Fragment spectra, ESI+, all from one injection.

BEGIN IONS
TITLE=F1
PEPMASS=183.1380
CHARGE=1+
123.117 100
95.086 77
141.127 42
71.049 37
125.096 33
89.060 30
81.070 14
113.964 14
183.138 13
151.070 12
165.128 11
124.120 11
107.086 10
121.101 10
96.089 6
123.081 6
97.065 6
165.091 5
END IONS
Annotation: C11H19O2+; most likely C11H18O2 as [M+H]+. No structure assigned. (p = 0.86). Retention time: 135 s.
Annotated peaks: m/z 71.049 C4H7O+ | m/z 81.070 C6H9+ | m/z 95.086 C7H11+ | m/z 97.065 C6H9O+ | m/z 107.086 C8H11+ | m/z 121.101 C9H13+ | m/z 123.081 C8H11O+ | m/z 123.117 C9H15+ | m/z 125.096 C8H13O+ | m/z 141.127 C9H17O+ | m/z 165.128 C11H17O+ | m/z 183.138 precursor

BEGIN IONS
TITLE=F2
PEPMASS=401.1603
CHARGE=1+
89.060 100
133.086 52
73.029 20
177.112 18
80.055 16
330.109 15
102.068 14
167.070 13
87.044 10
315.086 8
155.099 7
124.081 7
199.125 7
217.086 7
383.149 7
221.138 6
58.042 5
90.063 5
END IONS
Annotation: Likely calcium adduct ion: CaC16H29N2O7+. (p = 0.58). Retention time: 135 s.

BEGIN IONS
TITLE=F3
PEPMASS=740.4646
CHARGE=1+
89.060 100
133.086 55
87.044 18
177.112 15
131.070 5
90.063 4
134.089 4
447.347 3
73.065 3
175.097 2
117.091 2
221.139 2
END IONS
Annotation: Likely HO-PEG16-OH, OCCOCCOCCOCCOCCOCCOCCOCCOCCOCCOCCOCCOCCOCCOCCOCCO (C32H66O17, [M+NH4]+). Class: Organooxygen compounds. (p = 0.84). Retention time: 136 s.
Annotated peaks: m/z 87.044 C4H7O2+ | m/z 89.060 C4H9O2+ | m/z 131.070 C6H11O3+ | m/z 133.086 C6H13O3+ | m/z 177.112 C8H17O4+
Possible structures for C32H66O17 [M+NH4]+ (probability): HO-PEG16-OH, OCCOCCOCCOCCOCCOCCOCCOCCOCCOCCOCCOCCOCCOCCOCCOCCO 0.84 | not listed 0.16

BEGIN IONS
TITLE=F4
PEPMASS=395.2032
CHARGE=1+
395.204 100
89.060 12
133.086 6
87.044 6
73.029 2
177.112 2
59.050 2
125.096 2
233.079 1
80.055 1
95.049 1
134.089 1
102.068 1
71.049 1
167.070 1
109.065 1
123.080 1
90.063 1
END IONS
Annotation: C19H32NaO7+; most likely C19H32O7 as [M+Na]+. No structure assigned. Another ion of the same compound would help confirm this. (p = 0.82). Retention time: 137 s.
Annotated peaks: m/z 59.050 C3H7O+ | m/z 71.049 C4H7O+ | m/z 73.029 C3H5O2+ | m/z 87.044 C4H7O2+ | m/z 89.060 C4H9O2+ | m/z 95.049 C6H7O+ | m/z 109.065 C7H9O+ | m/z 123.080 C8H11O+ | m/z 125.096 C8H13O+ | m/z 133.086 C6H13O3+ | m/z 167.070 C9H11O3+ | m/z 177.112 C8H17O4+ | m/z 233.079 C11H14NaO4+ | m/z 395.204 precursor

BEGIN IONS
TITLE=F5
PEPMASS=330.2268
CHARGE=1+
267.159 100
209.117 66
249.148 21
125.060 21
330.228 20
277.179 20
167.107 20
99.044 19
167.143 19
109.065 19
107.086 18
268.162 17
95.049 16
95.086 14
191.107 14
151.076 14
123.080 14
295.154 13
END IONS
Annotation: C17H32NO5+; most likely C17H28O5 as [M+NH4]+. No structure assigned. (p = 0.75). Retention time: 138 s.
Annotated peaks: m/z 95.049 C6H7O+ | m/z 95.086 C7H11+ | m/z 99.044 C5H7O2+ | m/z 107.086 C8H11+ | m/z 109.065 C7H9O+ | m/z 123.080 C8H11O+ | m/z 125.060 C7H9O2+ | m/z 151.076 C9H11O2+ | m/z 167.107 C10H15O2+ | m/z 167.143 C11H19O+ | m/z 249.148 C15H21O3+ | m/z 267.159 C15H23O4+ | m/z 277.179 C17H25O3+ | m/z 330.228 precursor
Possible structures for C17H28O5 [M+NH4]+ (probability): Arteether, CCOC1OC2OC3(C)CCC4C(C)CCC(C1C)C24OO3 0.19 | CCOC1OC(OC(C)=O)C23OCCC2C(C)CCC3C1C 0.04 | not listed 0.77

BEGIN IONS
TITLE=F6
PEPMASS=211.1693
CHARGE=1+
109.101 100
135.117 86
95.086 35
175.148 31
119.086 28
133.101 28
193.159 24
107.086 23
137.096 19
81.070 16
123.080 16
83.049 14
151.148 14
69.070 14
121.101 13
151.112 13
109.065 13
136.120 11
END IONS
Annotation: C13H23O2+; most likely C13H22O2 as [M+H]+. No structure assigned. (p = 0.83). Retention time: 138 s.
Annotated peaks: m/z 69.070 C5H9+ | m/z 81.070 C6H9+ | m/z 83.049 C5H7O+ | m/z 95.086 C7H11+ | m/z 107.086 C8H11+ | m/z 109.065 C7H9O+ | m/z 109.101 C8H13+ | m/z 121.101 C9H13+ | m/z 123.080 C8H11O+ | m/z 133.101 C10H13+ | m/z 135.117 C10H15+ | m/z 137.096 C9H13O+ | m/z 151.112 C10H15O+ | m/z 151.148 C11H19+ | m/z 175.148 C13H19+ | m/z 193.159 C13H21O+

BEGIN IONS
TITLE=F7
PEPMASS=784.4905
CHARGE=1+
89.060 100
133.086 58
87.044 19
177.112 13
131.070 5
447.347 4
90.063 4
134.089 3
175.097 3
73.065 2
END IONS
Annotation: Likely HO-PEG17-OH, OCCOCCOCCOCCOCCOCCOCCOCCOCCOCCOCCOCCOCCOCCOCCOCCOCCO (C34H70O18, [M+NH4]+). Class: Organooxygen compounds. (p = 0.87). Retention time: 138 s.
Annotated peaks: m/z 87.044 C4H7O2+ | m/z 89.060 C4H9O2+ | m/z 131.070 C6H11O3+ | m/z 133.086 C6H13O3+ | m/z 177.112 C8H17O4+
Possible structures for C34H70O18 [M+NH4]+ (probability): HO-PEG17-OH, OCCOCCOCCOCCOCCOCCOCCOCCOCCOCCOCCOCCOCCOCCOCCOCCOCCO 0.87 | not listed 0.13

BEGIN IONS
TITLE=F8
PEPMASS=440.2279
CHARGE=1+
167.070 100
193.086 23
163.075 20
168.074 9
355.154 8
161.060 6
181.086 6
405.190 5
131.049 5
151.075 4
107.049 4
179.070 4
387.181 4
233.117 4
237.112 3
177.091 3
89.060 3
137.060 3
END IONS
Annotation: Tentatively 5,5'-Dimethoxysecoisolariciresinol, COc1cc(CC(CO)C(CO)Cc2cc(OC)c(O)c(OC)c2)cc(OC)c1O (C22H30O8, [M+NH4]+). Class: Dibenzylbutane lignans. (p = 0.53). Retention time: 139 s.
Annotated peaks: m/z 107.049 C7H7O+ | m/z 131.049 C9H7O+ | m/z 151.075 C9H11O2+ | m/z 161.060 C10H9O2+ | m/z 163.075 C10H11O2+ | m/z 167.070 C9H11O3+ | m/z 179.070 C10H11O3+ | m/z 181.086 C10H13O3+ | m/z 193.086 C11H13O3+ | m/z 355.154 C21H23O5+ | m/z 387.181 C22H27O6+ | m/z 405.190 C22H29O7+
Possible structures for C22H30O8 [M+NH4]+ (probability): 5,5'-Dimethoxysecoisolariciresinol, COc1cc(CC(CO)C(CO)Cc2cc(OC)c(O)c(OC)c2)cc(OC)c1O 0.53 | not listed 0.47

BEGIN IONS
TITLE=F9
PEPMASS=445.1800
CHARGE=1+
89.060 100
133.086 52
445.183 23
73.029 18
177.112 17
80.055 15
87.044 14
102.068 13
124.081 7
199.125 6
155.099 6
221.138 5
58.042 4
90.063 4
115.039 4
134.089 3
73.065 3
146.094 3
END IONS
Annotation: Fragments with one fitting formula: 89.060 C4H9O2+, 87.044 C4H7O2+, 73.029 C3H5O2+. Often a marker: 89.060 (polyethylene glycol unit); isomers are possible. Retention time: 139 s.

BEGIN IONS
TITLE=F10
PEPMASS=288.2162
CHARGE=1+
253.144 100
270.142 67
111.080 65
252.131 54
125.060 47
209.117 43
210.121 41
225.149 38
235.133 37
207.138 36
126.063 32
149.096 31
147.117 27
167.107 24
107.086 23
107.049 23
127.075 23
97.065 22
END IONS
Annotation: Ion formula C15H30NO4+; adduct and structure open. A better scan would help confirm this. (p = 0.94). Retention time: 139 s.
Annotated peaks: m/z 97.065 C6H9O+ | m/z 107.049 C7H7O+ | m/z 107.086 C8H11+ | m/z 111.080 C7H11O+ | m/z 125.060 C7H9O2+ | m/z 127.075 C7H11O2+ | m/z 147.117 C11H15+ | m/z 149.096 C10H13O+ | m/z 207.138 C13H19O2+ | m/z 225.149 C13H21O3+

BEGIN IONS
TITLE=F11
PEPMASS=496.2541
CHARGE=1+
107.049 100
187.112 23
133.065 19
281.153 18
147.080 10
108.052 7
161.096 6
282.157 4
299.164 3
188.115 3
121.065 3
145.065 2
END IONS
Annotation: [M+NH4]+ of C25H34O9; a weak lead is OCC1OC(OC(CCc2ccc(O)cc2)CC(O)CCc2ccc(O)cc2)C(O)C(O)C1O or something close to it. (p = 0.52). Retention time: 139 s.
Annotated peaks: m/z 107.049 C7H7O+ | m/z 133.065 C9H9O+ | m/z 147.080 C10H11O+ | m/z 161.096 C11H13O+ | m/z 187.112 C13H15O+
Possible structures for C25H34O9 [M+NH4]+ (probability): OCC1OC(OC(CCc2ccc(O)cc2)CC(O)CCc2ccc(O)cc2)C(O)C(O)C1O 0.52 | OCC1OC(OC(CCc2ccc(O)cc2)C(O)CCCc2ccc(O)cc2)C(O)C(O)C1O 0.06 | not listed 0.42

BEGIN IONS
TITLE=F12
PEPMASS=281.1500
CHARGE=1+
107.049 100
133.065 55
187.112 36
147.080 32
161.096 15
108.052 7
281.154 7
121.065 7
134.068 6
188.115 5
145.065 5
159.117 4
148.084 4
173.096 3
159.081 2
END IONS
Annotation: Tentative formulas, best first: C14H21N2O4+ (98% of fragment height). The first would be C14H20N2O4 as [M+H]+. Under C14H21N2O4+: assigned ions: 187.112 C13H15O+, 161.096 C11H13O+, 147.080 C10H11O+, 145.065 C10H9O+, 133.065 C9H9O+, 121.065 C8H9O+, 107.049 C7H7O+. Retention time: 139 s.

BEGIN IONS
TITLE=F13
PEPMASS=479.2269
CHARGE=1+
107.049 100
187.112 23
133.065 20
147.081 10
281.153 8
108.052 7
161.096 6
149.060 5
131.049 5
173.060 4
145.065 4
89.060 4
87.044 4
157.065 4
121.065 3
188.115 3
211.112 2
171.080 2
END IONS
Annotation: [M+H]+ of C25H34O9; a weak lead is OCC1OC(OC(CCc2ccc(O)cc2)CC(O)CCc2ccc(O)cc2)C(O)C(O)C1O or something close to it. (p = 0.51). Retention time: 140 s.
Annotated peaks: m/z 107.049 C7H7O+ | m/z 131.049 C9H7O+ | m/z 133.065 C9H9O+ | m/z 145.065 C10H9O+ | m/z 147.081 C10H11O+ | m/z 149.060 C9H9O2+ | m/z 161.096 C11H13O+ | m/z 173.060 C11H9O2+ | m/z 187.112 C13H15O+ | m/z 281.153 C19H21O2+
Possible structures for C25H34O9 [M+H]+ (probability): OCC1OC(OC(CCc2ccc(O)cc2)CC(O)CCc2ccc(O)cc2)C(O)C(O)C1O 0.24 | not listed 0.76

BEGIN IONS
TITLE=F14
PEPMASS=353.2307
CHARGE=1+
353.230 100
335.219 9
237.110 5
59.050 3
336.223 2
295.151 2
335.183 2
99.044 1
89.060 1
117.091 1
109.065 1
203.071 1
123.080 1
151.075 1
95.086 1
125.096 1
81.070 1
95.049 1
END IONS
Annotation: Best ion formula, uncertain: C20H33O5+. Retention time: 142 s.

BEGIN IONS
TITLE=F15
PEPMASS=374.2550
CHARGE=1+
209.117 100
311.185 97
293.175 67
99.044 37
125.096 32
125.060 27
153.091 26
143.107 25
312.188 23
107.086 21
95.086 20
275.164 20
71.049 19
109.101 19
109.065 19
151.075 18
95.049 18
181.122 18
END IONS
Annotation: C19H36NO6+; most likely C19H32O6 as [M+NH4]+. No structure assigned. (p = 0.85). Retention time: 143 s.
Annotated peaks: m/z 71.049 C4H7O+ | m/z 95.049 C6H7O+ | m/z 95.086 C7H11+ | m/z 99.044 C5H7O2+ | m/z 107.086 C8H11+ | m/z 109.065 C7H9O+ | m/z 109.101 C8H13+ | m/z 125.060 C7H9O2+ | m/z 125.096 C8H13O+ | m/z 143.107 C8H15O2+ | m/z 151.075 C9H11O2+ | m/z 153.091 C9H13O2+ | m/z 181.122 C11H17O2+ | m/z 275.164 C17H23O3+ | m/z 293.175 C17H25O4+ | m/z 311.185 C17H27O5+

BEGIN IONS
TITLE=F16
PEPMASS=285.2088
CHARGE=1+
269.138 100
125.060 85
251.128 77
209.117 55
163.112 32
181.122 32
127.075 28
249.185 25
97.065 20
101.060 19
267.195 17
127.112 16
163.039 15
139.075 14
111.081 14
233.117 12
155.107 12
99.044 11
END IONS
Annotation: Not annotated. Retention time: 145 s.

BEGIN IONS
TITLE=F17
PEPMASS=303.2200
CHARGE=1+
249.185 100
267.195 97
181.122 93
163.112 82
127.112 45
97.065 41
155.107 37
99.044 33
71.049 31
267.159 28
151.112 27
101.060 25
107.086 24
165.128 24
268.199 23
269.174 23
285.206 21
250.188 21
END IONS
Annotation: Fragments with one fitting formula: 71.049 C4H7O+. Retention time: 145 s.

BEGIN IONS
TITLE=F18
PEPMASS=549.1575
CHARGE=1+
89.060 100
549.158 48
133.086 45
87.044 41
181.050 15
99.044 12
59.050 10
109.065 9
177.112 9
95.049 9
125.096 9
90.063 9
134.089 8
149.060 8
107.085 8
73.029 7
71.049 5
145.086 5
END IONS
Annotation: C24H30NaO13+; most likely C24H30O13 as [M+Na]+. No structure assigned. (p = 0.79). Retention time: 145 s.
Annotated peaks: m/z 59.050 C3H7O+ | m/z 71.049 C4H7O+ | m/z 73.029 C3H5O2+ | m/z 87.044 C4H7O2+ | m/z 89.060 C4H9O2+ | m/z 95.049 C6H7O+ | m/z 99.044 C5H7O2+ | m/z 107.085 C8H11+ | m/z 109.065 C7H9O+ | m/z 125.096 C8H13O+ | m/z 133.086 C6H13O3+ | m/z 145.086 C7H13O3+ | m/z 149.060 C9H9O2+ | m/z 177.112 C8H17O4+ | m/z 181.050 C9H9O4+ | m/z 549.158 precursor

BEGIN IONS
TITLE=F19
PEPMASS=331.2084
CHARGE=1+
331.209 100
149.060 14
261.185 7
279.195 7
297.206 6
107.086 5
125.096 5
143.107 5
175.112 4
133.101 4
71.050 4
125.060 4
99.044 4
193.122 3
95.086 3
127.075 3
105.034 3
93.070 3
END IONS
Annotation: C15H32NaO6+; most likely C15H32O6 as [M+Na]+. No structure assigned. Class: Organooxygen compounds. Another ion of the same compound would help confirm this. (p = 0.89). Retention time: 146 s.
Annotated peaks: m/z 71.050 C4H7O+ | m/z 93.070 C7H9+ | m/z 95.086 C7H11+ | m/z 99.044 C5H7O2+ | m/z 105.034 C7H5O+ | m/z 107.086 C8H11+ | m/z 125.060 C7H9O2+ | m/z 125.096 C8H13O+ | m/z 127.075 C7H11O2+ | m/z 133.101 C10H13+ | m/z 143.107 C8H15O2+ | m/z 175.112 C12H15O+ | m/z 193.122 C12H17O2+ | m/z 331.209 precursor

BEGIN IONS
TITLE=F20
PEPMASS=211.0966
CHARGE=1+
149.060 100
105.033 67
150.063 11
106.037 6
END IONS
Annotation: [M+H]+ of C11H14O4; a weak lead is 2-(2-Hydroxyethoxy)ethyl benzoate, O=C(OCCOCCO)c1ccccc1 or something close to it. Class: Benzene and substituted derivatives. (p = 0.52). Retention time: 146 s.
Annotated peaks: m/z 105.033 C7H5O+ | m/z 149.060 C9H9O2+
Possible structures for C11H14O4 [M+H]+ (probability): 2-(2-Hydroxyethoxy)ethyl benzoate, O=C(OCCOCCO)c1ccccc1 0.44 | not listed 0.56

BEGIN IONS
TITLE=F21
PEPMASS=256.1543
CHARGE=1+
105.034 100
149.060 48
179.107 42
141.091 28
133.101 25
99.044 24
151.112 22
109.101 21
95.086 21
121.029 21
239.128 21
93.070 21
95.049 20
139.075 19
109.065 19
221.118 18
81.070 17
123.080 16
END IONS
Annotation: C13H22NO4+; most likely C13H18O4 as [M+NH4]+. No structure assigned. (p = 0.88). Retention time: 147 s.
Annotated peaks: m/z 81.070 C6H9+ | m/z 93.070 C7H9+ | m/z 95.049 C6H7O+ | m/z 95.086 C7H11+ | m/z 99.044 C5H7O2+ | m/z 105.034 C7H5O+ | m/z 109.065 C7H9O+ | m/z 109.101 C8H13+ | m/z 121.029 C7H5O2+ | m/z 123.080 C8H11O+ | m/z 133.101 C10H13+ | m/z 139.075 C8H11O2+ | m/z 141.091 C8H13O2+ | m/z 151.112 C10H15O+ | m/z 179.107 C11H15O2+ | m/z 221.118 C13H17O3+ | m/z 239.128 C13H19O4+

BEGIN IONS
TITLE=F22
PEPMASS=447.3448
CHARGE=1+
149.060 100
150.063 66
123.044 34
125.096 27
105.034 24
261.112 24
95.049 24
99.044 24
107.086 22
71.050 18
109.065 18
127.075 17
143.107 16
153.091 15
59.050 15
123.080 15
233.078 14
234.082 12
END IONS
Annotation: Fragments with one fitting formula: 107.086 C8H11+, 71.050 C4H7O+, 59.050 C3H7O+. Retention time: 147 s.

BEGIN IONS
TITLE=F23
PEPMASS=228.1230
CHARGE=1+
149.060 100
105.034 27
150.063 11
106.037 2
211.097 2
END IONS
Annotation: Likely 2-(2-Hydroxyethoxy)ethyl benzoate, O=C(OCCOCCO)c1ccccc1 (C11H14O4, [M+NH4]+). Class: Benzene and substituted derivatives. (p = 0.82). Retention time: 148 s.
Annotated peaks: m/z 105.034 C7H5O+ benzoyl | m/z 149.060 C9H9O2+
Possible structures for C11H14O4 [M+NH4]+ (probability): 2-(2-Hydroxyethoxy)ethyl benzoate, O=C(OCCOCCO)c1ccccc1 0.82 | not listed 0.18

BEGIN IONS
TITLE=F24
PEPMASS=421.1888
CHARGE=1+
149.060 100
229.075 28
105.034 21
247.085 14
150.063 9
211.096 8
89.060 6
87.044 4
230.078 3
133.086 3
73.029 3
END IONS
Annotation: Best ion formula, uncertain: C22H29O8+. (p = 0.83). Retention time: 149 s.
Annotated peaks: m/z 87.044 C4H7O2+ | m/z 89.060 C4H9O2+ | m/z 105.034 C7H5O+ | m/z 149.060 C9H9O2+ | m/z 211.096 C11H15O4+
Possible structures for C11H14O4 [2M+H]+ (probability): 2-(2-Hydroxyethoxy)ethyl benzoate, O=C(OCCOCCO)c1ccccc1 0.30 | not listed 0.70

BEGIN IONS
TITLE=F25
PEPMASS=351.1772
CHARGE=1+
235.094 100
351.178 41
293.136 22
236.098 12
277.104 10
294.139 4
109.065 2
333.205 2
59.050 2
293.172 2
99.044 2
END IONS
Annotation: C17H28NaO6+; most likely C17H28O6 as [M+Na]+. No structure assigned. (p = 0.89). Retention time: 151 s.
Annotated peaks: m/z 235.094 C11H16NaO4+ | m/z 277.104 C13H18NaO5+ | m/z 293.136 C14H22NaO5+ | m/z 351.178 precursor

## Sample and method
MS platform: Q Exactive
Extract: ethanol-water (9:1)
Run type: medium control
Method: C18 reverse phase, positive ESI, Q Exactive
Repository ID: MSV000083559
